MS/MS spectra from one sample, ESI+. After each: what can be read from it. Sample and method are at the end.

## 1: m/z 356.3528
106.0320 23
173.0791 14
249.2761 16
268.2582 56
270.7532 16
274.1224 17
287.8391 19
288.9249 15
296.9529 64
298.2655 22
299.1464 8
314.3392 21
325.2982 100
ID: Ion formula C22H46NO2+; adduct and structure open. Retention time: 32.0 min.

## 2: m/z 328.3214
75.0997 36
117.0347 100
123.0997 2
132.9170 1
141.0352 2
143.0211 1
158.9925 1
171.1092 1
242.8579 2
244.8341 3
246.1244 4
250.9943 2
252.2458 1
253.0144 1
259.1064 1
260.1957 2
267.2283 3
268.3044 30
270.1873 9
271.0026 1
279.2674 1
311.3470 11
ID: Ion formula probably C20H42NO2+. Retention time: 31.5 min.

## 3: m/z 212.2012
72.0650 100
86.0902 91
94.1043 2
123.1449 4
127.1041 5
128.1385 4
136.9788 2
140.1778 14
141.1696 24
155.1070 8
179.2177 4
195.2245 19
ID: Ion formula probably C13H26NO+. A better scan would help confirm this. Some main peaks are unassigned, so the spectrum may be mixed. Retention time: 31.8 min.

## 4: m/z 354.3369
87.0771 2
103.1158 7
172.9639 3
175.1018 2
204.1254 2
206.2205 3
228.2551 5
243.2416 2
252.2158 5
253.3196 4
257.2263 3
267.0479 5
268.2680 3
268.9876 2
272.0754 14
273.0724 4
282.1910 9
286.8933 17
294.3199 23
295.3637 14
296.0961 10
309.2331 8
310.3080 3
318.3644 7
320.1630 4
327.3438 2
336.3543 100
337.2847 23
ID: Ion formula probably C22H44NO2+. Some main peaks are unassigned, so the spectrum may be mixed. Retention time: 31.7 min.

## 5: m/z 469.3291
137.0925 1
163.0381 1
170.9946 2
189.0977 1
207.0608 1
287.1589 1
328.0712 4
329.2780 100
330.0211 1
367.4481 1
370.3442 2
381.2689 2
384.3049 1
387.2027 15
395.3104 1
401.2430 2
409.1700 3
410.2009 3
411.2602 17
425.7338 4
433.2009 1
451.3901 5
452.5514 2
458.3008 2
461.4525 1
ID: Ion formula probably C28H46NaO4+. A better scan would help confirm this. Some main peaks are unassigned, so the spectrum may be mixed. Retention time: 31.7 min.

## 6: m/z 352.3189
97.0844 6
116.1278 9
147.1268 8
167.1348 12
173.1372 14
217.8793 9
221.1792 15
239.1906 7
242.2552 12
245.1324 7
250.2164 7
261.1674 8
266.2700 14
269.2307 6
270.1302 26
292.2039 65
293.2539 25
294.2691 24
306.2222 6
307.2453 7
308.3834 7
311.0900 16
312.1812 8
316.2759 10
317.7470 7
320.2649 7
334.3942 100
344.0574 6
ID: Ion formula probably C20H43NNaO2+. Another ion of the same compound would help confirm this. Some main peaks are unassigned, so the spectrum may be mixed. Retention time: 31.7 min.

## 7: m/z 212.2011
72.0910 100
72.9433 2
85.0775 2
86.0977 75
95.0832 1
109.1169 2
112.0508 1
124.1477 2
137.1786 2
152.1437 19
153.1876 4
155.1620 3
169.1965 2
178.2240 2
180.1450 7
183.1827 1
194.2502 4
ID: Ion formula probably C13H26NO+. A better scan would help confirm this. Some main peaks are unassigned, so the spectrum may be mixed. Retention time: 31.4 min.

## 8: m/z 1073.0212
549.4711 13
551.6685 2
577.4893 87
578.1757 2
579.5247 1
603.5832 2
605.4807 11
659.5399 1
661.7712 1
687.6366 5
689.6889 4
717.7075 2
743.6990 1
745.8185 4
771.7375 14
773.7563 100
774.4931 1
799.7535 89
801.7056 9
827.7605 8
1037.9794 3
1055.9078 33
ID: Ion formula probably C69H134NO6+. Retention time: 31.5 min.

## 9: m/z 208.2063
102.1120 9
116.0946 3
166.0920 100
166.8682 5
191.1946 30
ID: Ion formula probably C14H26N+. Some main peaks are unassigned, so the spectrum may be mixed. Retention time: 31.7 min.

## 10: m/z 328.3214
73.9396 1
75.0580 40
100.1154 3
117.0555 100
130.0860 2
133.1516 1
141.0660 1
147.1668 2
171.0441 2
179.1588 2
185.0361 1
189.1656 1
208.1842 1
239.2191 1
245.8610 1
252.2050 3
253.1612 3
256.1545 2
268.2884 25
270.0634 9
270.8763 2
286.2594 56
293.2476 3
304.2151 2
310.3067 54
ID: Ion formula probably C20H42NO2+. Some main peaks are unassigned, so the spectrum may be mixed. Retention time: 32.0 min.

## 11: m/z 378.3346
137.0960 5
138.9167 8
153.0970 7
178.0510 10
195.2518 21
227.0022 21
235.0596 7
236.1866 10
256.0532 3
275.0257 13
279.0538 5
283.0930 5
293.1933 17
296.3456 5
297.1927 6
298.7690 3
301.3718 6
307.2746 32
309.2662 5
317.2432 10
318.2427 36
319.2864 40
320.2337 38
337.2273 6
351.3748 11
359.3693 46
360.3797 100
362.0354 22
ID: Ion formula C22H45NNaO2+; adduct and structure open. Another ion of the same compound would help confirm this. Some main peaks are unassigned, so the spectrum may be mixed. Retention time: 32.0 min.

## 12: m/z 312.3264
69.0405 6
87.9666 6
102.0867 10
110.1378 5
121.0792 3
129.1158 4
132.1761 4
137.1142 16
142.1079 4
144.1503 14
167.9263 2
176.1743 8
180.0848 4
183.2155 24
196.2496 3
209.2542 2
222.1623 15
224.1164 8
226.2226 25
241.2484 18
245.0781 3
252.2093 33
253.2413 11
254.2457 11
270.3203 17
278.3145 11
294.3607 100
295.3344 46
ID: Ion formula probably C20H42NO+. Another ion of the same compound would help confirm this. Some main peaks are unassigned, so the spectrum may be mixed. Retention time: 31.9 min.

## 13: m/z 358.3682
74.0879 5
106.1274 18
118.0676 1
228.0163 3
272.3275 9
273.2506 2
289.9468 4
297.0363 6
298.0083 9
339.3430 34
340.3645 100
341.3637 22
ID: Ion formula probably C22H48NO2+. Retention time: 31.3 min.

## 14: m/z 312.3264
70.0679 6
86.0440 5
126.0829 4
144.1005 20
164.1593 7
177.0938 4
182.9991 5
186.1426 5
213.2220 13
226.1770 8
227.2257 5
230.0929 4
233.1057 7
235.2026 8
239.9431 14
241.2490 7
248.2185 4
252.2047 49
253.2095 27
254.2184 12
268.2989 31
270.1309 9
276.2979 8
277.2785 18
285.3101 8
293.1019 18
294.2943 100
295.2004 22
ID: Ion formula probably C20H42NO+. Some main peaks are unassigned, so the spectrum may be mixed. Retention time: 31.4 min.

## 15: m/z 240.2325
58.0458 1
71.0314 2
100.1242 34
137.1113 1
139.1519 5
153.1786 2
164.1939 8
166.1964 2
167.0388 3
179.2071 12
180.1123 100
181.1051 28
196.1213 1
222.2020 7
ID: Ion formula probably C15H30NO+. A better scan would help confirm this. Some main peaks are unassigned, so the spectrum may be mixed. Retention time: 31.6 min.

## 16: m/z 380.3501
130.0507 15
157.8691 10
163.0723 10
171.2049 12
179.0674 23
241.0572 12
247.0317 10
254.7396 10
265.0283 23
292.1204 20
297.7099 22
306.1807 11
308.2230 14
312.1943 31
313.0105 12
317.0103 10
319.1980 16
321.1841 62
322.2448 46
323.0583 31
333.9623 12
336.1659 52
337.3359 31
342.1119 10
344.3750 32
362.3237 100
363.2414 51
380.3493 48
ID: Ion formula probably C22H47NNaO2+. Another ion of the same compound would help confirm this. Some main peaks are unassigned, so the spectrum may be mixed. Retention time: 31.7 min.

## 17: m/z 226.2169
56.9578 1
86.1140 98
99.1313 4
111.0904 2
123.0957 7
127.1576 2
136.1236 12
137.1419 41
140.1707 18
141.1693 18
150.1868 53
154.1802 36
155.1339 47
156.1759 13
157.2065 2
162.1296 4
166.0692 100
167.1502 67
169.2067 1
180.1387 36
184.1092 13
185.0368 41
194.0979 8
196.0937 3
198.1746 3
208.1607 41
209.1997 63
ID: Ion formula probably C14H28NO+. A better scan would help confirm this. Some main peaks are unassigned, so the spectrum may be mixed. Retention time: 31.8 min.

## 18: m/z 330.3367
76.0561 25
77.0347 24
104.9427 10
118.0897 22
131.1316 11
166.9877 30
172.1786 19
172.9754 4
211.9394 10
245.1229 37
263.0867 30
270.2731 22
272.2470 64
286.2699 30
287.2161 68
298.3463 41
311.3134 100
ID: Ion formula C20H44NO2+; adduct and structure open. Some main peaks are unassigned, so the spectrum may be mixed. Retention time: 31.5 min.

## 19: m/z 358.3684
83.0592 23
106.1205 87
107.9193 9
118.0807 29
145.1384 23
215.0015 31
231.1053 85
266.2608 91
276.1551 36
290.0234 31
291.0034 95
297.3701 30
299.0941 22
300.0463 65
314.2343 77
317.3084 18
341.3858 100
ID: Ion formula probably C22H48NO2+. Retention time: 32.1 min.

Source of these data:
Sample origin: Homo sapiens
Acquired on: LTQ Orbitrap Velos
Study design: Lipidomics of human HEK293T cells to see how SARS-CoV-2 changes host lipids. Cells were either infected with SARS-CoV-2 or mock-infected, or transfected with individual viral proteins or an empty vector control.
Strain: HEK293T
Material: cells
Time: 48 h
Project: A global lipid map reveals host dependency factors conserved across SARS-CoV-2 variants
